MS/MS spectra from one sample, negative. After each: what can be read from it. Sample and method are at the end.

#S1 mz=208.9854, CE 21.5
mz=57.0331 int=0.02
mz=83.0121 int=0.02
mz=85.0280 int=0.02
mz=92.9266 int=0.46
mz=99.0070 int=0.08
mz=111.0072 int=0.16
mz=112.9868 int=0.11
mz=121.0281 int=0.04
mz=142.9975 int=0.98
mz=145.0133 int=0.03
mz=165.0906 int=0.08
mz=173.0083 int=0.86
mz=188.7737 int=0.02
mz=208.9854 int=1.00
Losses from the precursor: HCl to 173.0083, H3PO4 to 111.0072. tR 0.9 min.

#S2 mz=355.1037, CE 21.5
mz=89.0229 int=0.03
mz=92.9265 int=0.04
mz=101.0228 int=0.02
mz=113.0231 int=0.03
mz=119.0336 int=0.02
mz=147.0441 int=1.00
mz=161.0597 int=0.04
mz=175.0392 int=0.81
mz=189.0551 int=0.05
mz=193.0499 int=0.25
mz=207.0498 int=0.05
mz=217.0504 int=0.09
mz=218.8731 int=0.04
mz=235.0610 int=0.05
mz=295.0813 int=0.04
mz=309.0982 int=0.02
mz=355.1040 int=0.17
Composition C16H19O9-; not identified further. Confidence 0.95. tR 0.9 min.

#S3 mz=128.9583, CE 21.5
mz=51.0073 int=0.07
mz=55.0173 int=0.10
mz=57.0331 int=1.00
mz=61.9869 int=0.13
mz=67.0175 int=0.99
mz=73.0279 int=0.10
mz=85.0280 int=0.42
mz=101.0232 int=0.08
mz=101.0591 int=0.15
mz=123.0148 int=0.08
Likely inorganic or metal-containing ion. A better scan would help confirm this. Confidence 0.78. The spectrum may be mixed. tR 0.9 min.

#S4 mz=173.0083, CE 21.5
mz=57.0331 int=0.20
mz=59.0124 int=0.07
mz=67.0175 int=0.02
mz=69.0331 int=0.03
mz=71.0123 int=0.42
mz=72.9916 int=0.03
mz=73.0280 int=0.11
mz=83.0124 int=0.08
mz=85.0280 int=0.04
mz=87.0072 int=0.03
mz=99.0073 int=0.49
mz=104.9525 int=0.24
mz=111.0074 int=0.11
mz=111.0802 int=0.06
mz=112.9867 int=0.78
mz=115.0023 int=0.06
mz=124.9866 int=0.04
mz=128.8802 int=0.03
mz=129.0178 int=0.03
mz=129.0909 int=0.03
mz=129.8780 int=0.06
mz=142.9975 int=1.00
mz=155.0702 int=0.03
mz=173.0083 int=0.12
Losses from the precursor: CH2O to 142.9975, C2H4O2 to 112.9867, C2H2O3 to 99.0073. tR 0.9 min.

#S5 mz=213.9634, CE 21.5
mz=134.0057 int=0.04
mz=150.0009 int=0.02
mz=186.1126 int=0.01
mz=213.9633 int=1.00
Composition C7H4NO3S2-; not identified further. A better scan would help confirm this. tR 0.9 min.

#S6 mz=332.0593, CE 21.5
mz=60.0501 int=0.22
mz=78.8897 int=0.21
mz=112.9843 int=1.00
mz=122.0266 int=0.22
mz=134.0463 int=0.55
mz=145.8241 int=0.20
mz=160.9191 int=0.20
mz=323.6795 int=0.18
Likely inorganic or metal-containing ion. Confidence 0.65. tR 0.9 min.

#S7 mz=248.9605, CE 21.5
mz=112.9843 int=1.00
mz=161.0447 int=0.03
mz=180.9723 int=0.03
Likely inorganic or metal-containing ion. Confidence 0.80. tR 0.9 min.

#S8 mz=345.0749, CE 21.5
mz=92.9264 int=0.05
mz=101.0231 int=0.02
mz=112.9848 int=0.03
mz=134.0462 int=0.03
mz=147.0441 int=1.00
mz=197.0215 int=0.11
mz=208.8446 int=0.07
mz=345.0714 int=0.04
Composition C15H18ClO7-; not identified further. tR 0.9 min.

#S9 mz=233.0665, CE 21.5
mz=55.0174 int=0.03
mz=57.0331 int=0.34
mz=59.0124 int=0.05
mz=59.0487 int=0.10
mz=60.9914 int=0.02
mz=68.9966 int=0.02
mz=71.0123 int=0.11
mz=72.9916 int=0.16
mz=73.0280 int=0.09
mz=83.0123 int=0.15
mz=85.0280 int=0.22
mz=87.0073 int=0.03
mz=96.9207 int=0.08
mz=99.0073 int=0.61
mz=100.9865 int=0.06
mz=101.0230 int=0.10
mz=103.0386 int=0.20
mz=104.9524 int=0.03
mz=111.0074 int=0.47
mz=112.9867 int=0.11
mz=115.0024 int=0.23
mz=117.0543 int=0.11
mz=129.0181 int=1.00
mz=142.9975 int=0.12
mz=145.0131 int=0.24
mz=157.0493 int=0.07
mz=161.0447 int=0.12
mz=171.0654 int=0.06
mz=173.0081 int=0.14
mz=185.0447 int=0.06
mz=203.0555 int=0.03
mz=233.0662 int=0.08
Likely formula C9H14O7 ([M-H]-, ion C9H13O7-). tR 0.9 min.

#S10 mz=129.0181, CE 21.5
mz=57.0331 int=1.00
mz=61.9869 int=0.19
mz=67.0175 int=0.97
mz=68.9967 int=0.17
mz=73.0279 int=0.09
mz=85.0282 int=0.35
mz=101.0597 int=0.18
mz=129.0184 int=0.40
Losses from the precursor: CO2 to 85.0282. The spectrum may be mixed. tR 0.9 min.

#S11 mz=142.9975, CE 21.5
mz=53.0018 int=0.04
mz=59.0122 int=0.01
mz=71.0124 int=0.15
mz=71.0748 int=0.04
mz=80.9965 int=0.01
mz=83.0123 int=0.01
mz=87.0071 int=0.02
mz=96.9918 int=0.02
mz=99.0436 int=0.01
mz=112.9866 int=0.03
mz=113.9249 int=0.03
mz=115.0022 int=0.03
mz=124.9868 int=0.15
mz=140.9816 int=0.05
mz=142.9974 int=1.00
Losses from the precursor: H2O to 124.9868, CO to 115.0022, CH2O to 112.9866, CH2O2 to 96.9918. tR 0.9 min.

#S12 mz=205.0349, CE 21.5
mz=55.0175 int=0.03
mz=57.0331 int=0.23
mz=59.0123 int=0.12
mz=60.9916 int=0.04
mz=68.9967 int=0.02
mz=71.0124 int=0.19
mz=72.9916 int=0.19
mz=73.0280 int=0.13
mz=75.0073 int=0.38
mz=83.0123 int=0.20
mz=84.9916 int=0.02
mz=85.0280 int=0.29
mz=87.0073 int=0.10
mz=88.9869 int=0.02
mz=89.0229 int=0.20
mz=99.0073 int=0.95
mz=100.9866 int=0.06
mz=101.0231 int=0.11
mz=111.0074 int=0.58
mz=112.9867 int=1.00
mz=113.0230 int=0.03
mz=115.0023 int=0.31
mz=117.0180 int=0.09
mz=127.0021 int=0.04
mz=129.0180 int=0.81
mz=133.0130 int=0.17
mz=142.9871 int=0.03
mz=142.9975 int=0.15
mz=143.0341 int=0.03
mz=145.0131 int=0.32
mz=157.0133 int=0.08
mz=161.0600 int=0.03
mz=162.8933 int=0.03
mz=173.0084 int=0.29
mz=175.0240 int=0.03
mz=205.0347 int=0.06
Best ion formula, uncertain: C7H9O7-. Another ion of the same compound would help confirm this. tR 0.9 min.

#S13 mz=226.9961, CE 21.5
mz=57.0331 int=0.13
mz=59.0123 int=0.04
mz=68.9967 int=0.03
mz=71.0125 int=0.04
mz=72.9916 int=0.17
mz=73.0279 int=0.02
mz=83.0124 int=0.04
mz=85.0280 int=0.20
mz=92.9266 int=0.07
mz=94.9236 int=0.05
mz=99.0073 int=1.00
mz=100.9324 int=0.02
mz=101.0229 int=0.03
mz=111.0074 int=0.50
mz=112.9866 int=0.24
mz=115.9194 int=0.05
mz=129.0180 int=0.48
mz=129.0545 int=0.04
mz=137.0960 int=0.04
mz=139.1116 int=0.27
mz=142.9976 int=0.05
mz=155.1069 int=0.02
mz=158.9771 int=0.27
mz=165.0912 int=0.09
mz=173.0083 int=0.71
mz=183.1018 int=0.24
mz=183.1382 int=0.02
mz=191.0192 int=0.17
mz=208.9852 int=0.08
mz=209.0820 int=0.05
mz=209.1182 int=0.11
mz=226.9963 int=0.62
Best ion formula, uncertain: C6H8ClO7-. Another ion of the same compound would help confirm this. tR 0.9 min.

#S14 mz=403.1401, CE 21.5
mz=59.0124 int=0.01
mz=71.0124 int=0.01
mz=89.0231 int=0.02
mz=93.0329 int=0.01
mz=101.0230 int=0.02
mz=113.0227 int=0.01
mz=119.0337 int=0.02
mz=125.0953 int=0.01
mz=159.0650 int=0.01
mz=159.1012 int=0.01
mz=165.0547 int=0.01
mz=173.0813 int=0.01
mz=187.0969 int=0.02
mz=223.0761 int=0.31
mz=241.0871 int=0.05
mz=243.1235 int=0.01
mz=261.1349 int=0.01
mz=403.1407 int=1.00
Likely formula C21H24O8 ([M-H]-, ion C21H23O8-). Confidence 0.82. tR 0.9 min.

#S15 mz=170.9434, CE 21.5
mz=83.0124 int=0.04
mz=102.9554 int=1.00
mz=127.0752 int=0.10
Likely inorganic or metal-containing ion. Confidence 0.80. tR 0.9 min.

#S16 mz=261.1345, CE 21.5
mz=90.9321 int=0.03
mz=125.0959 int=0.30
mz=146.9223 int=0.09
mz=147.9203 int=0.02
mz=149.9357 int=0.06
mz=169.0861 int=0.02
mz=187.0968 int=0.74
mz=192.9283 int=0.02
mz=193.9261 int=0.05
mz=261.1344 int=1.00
Best ion formula, uncertain: C12H21O6-. Confidence 0.89. tR 0.9 min.

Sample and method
Organism or sample type: Solanum lycopersicum
Mass spectrometer: Thermo Q Exactive Plus Orbitrap
Sample metadata: treatment: hypoxia (48 h waterlogging); method: C30 reversed phase, negative mode; strain: Moneymaker; extract: isopropanol/chloroform/methanol lipid extraction; material: roots
Dataset: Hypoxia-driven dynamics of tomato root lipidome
